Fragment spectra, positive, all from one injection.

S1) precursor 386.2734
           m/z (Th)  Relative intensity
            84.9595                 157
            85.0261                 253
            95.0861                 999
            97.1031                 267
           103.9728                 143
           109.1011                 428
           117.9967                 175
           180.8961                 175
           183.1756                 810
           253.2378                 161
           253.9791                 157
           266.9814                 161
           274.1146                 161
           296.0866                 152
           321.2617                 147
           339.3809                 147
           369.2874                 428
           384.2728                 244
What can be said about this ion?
Candidate ion formulas, none certain: C21H40NO3S+ 0.35. Low-mass fragments fit 109.1011 C8H13+, 95.0861 C7H11+. Eluted at 291 s.

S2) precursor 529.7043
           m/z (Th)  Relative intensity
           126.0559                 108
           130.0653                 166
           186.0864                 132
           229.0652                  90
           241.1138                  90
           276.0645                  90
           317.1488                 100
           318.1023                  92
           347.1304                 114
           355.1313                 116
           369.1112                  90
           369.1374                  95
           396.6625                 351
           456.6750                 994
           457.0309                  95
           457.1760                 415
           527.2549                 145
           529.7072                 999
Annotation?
Low-mass fragments fit 130.0653 C9H8N+, 126.0559 C6H8NO2+. Eluted at 147 s.

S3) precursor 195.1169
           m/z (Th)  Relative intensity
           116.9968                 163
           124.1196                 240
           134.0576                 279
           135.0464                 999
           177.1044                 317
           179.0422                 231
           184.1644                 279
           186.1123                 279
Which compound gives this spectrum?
Candidate ion formulas, none certain: C7H19N2O2S+ 0.27. Eluted at 310 s.

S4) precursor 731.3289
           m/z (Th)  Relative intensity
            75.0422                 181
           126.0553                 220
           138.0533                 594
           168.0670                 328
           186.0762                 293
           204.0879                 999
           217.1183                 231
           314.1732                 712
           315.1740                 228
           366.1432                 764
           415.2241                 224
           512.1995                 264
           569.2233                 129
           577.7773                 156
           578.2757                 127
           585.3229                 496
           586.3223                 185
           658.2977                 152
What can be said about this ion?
Candidate ion formulas, none certain: C39H47N4O10+ 0.13. Eluted at 117 s.

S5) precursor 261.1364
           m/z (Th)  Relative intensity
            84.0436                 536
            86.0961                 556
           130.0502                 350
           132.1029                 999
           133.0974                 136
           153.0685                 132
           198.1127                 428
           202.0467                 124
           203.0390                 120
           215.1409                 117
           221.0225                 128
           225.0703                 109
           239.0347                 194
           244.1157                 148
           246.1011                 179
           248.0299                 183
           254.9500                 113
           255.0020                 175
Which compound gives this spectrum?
Low-mass fragments fit 132.1029 C6H14NO2+, 86.0961 C5H12N+. Eluted at 59 s.

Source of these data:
Sample origin: Homo sapiens
Acquired on: impact
Time: day 18
Extract: ethanol-water (9:1)
Method: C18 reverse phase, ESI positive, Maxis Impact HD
Clinical group: healthy
Material: feces
Project: Malawi Legume Study
Accession: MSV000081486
